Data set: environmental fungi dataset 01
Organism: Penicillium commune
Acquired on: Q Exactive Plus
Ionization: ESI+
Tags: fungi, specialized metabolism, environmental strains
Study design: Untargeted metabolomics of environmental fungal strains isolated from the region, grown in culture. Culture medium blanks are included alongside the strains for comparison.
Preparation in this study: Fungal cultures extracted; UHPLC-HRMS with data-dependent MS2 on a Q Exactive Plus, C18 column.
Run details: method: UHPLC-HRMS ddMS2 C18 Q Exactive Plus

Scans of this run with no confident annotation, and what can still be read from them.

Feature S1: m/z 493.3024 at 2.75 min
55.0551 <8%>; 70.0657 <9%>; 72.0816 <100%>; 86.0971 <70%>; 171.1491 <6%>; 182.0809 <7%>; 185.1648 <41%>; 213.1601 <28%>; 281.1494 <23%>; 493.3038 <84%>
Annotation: By mass alone: 171.1491 C9H19N2O+, 86.0971 C5H12N+, 70.0657 C4H8N+.

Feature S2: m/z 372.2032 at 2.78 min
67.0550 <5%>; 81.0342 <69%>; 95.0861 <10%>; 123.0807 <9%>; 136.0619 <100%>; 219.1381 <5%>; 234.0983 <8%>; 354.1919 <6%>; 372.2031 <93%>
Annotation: By mass alone: 136.0619 C5H6N5+, 123.0807 C8H11O+, 95.0861 C7H11+.

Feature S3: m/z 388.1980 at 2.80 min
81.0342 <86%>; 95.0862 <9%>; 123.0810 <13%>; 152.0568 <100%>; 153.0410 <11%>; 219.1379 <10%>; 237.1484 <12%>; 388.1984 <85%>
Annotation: By mass alone: 123.0810 C8H11O+, 95.0862 C7H11+.

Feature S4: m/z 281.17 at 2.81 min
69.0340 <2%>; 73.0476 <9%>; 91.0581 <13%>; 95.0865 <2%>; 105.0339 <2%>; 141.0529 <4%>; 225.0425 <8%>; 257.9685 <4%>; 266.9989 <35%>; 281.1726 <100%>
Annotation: Likely siloxane background ion. Estimated probability 0.95.

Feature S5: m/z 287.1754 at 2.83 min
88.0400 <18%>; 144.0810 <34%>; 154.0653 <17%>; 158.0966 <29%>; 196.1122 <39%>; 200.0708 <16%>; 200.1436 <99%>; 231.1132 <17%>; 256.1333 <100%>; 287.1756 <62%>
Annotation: By mass alone: 158.0966 C11H12N+, 144.0810 C10H10N+.

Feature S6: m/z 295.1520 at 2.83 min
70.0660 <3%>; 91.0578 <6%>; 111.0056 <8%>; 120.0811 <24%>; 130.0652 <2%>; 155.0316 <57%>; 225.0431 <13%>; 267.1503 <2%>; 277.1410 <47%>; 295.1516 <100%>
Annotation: By mass alone: 120.0811 C8H10N+.

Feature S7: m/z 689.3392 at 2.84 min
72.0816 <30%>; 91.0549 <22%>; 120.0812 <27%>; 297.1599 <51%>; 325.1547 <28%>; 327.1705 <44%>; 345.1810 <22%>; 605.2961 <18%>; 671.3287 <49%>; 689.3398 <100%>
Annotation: By mass alone: 120.0812 C8H10N+, 91.0549 C7H7+.

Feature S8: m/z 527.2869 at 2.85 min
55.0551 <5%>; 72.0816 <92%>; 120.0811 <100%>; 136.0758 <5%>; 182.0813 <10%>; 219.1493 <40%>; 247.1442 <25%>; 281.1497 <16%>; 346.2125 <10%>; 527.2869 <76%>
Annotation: By mass alone: 136.0758 C8H10NO+, 120.0811 C8H10N+.

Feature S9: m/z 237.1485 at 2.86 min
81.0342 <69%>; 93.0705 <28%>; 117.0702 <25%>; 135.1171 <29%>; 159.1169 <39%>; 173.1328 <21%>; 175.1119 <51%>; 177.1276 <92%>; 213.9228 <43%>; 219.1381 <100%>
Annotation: By mass alone: 173.1328 C13H17+, 159.1169 C12H15+, 135.1171 C10H15+, 117.0702 C9H9+, 93.0705 C7H9+.

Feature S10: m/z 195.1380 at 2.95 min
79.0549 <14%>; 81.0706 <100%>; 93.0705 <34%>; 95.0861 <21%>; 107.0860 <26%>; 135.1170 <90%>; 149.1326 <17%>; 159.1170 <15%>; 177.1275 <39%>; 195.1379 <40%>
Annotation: By mass alone: 149.1326 C11H17+, 135.1170 C10H15+, 107.0860 C8H11+, 95.0861 C7H11+, 93.0705 C7H9+.

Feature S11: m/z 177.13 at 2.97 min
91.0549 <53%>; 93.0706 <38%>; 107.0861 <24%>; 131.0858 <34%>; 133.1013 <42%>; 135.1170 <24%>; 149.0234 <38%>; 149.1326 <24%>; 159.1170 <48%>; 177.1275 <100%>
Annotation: By mass alone: 93.0706 C7H9+, 91.0549 C7H7+.

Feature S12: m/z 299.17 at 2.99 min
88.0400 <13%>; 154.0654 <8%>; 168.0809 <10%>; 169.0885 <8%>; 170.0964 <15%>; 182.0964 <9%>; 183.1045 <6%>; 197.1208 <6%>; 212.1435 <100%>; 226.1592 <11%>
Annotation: By mass alone: 88.0400 C3H6NO2+.

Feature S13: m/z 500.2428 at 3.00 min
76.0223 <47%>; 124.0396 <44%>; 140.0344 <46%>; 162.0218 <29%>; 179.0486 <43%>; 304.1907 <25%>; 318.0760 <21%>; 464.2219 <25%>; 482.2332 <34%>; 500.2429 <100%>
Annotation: By mass alone: 140.0344 C6H6NO3+, 124.0396 C6H6NO2+.

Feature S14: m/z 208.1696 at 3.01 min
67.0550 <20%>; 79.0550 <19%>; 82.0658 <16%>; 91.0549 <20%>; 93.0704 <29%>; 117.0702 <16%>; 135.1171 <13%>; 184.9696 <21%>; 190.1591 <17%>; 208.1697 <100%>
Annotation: By mass alone: 135.1171 C10H15+, 93.0704 C7H9+, 91.0549 C7H7+.

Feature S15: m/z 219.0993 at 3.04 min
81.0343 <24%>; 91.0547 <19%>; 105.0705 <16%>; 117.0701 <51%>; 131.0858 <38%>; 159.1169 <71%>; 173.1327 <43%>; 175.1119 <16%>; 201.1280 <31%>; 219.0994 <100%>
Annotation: By mass alone: 105.0705 C8H9+, 91.0547 C7H7+.

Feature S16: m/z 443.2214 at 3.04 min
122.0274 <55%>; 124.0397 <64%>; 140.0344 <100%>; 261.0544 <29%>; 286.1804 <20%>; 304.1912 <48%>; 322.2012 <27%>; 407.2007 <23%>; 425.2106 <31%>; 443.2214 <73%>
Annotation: By mass alone: 140.0344 C6H6NO3+, 124.0397 C6H6NO2+.

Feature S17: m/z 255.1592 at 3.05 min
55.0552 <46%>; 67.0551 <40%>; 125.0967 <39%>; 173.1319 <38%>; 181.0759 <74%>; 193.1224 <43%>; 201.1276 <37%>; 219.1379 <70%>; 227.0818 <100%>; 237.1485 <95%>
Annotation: By mass alone: 125.0967 C8H13O+.

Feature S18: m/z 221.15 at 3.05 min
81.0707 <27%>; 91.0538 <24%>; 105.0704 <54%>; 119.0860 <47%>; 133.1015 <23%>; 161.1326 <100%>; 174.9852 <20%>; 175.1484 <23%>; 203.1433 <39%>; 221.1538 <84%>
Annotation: Unknown.

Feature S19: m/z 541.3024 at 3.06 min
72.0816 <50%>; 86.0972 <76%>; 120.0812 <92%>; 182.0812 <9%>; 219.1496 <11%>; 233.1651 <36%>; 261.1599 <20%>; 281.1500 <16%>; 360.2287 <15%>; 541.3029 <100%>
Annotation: By mass alone: 120.0812 C8H10N+.

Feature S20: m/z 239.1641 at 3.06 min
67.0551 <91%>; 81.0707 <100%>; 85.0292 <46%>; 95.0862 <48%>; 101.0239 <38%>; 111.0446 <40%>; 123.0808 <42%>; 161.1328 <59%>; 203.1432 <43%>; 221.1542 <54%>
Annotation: By mass alone: 161.1328 C12H17+, 123.0808 C8H11O+, 111.0446 C6H7O2+, 101.0239 C4H5O3+.

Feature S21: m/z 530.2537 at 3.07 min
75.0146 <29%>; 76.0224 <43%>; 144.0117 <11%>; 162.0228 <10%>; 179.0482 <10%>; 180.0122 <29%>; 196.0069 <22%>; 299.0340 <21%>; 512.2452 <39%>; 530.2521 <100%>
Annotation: No annotation.

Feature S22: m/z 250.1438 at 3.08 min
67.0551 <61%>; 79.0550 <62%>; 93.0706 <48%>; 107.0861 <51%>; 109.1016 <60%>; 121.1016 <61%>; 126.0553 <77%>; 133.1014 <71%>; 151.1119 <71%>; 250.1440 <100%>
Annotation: By mass alone: 151.1119 C10H15O+, 133.1014 C10H13+, 126.0553 C6H8NO2+, 121.1016 C9H13+, 109.1016 C8H13+, 107.0861 C8H11+, 93.0706 C7H9+.

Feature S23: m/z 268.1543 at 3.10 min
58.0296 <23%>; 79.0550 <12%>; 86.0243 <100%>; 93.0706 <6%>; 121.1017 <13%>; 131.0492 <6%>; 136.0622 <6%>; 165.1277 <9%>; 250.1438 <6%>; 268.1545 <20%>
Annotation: By mass alone: 165.1277 C11H17O+, 136.0622 C5H6N5+, 121.1017 C9H13+.

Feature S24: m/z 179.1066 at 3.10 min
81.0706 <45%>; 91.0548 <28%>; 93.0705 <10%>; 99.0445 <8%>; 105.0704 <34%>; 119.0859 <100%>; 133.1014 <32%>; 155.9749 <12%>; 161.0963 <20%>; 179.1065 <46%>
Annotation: By mass alone: 133.1014 C10H13+, 119.0859 C9H11+, 105.0704 C8H9+, 99.0445 C5H7O2+, 93.0705 C7H9+, 91.0548 C7H7+.

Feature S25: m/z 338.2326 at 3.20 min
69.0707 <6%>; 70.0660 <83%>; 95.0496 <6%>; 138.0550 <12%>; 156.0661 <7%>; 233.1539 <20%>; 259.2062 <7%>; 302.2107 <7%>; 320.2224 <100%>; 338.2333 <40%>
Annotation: By mass alone: 156.0661 C7H10NO3+, 138.0550 C7H8NO2+, 95.0496 C6H7O+.

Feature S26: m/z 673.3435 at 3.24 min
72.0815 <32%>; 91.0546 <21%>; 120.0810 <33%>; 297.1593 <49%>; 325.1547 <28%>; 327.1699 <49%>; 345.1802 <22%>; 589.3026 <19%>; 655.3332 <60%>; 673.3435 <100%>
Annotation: By mass alone: 120.0810 C8H10N+, 91.0546 C7H7+.

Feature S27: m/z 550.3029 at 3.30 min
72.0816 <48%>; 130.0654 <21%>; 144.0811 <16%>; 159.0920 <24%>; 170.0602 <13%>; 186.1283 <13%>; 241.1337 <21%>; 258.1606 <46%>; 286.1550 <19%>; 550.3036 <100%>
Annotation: By mass alone: 159.0920 C10H11N2+, 144.0811 C10H10N+, 130.0654 C9H8N+.

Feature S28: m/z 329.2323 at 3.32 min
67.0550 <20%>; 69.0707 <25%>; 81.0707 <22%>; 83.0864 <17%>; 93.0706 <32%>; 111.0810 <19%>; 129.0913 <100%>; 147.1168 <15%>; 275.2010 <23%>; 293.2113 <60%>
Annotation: By mass alone: 129.0913 C7H13O2+, 111.0810 C7H11O+.

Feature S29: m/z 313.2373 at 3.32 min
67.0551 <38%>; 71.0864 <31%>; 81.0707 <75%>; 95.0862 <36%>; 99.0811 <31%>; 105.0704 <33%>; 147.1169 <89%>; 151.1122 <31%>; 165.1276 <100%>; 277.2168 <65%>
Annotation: By mass alone: 165.1276 C11H17O+, 151.1122 C10H15O+, 105.0704 C8H9+, 99.0811 C6H11O+, 95.0862 C7H11+.

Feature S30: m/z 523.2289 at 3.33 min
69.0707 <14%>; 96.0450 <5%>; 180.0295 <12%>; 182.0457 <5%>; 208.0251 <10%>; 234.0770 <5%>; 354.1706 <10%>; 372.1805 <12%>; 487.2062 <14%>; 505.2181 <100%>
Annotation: Not annotated.

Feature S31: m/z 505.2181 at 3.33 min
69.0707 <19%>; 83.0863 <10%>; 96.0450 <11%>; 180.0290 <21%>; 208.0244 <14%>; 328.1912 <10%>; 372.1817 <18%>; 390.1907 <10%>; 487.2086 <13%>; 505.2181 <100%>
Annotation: By mass alone: 96.0450 C5H6NO+.

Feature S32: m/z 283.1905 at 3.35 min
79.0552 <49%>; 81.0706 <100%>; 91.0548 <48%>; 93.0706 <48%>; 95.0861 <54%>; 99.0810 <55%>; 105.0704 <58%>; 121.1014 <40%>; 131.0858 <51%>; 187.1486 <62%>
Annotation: By mass alone: 121.1014 C9H13+, 105.0704 C8H9+, 99.0810 C6H11O+, 95.0861 C7H11+, 91.0548 C7H7+.

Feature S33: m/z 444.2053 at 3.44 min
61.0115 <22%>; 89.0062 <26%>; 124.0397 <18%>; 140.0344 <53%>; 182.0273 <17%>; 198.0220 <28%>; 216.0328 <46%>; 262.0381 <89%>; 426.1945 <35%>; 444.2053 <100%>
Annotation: By mass alone: 140.0344 C6H6NO3+, 124.0397 C6H6NO2+.

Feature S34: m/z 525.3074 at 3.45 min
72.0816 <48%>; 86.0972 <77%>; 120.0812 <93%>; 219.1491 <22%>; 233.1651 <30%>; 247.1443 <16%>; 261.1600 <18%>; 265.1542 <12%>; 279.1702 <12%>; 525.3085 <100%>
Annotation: By mass alone: 120.0812 C8H10N+.
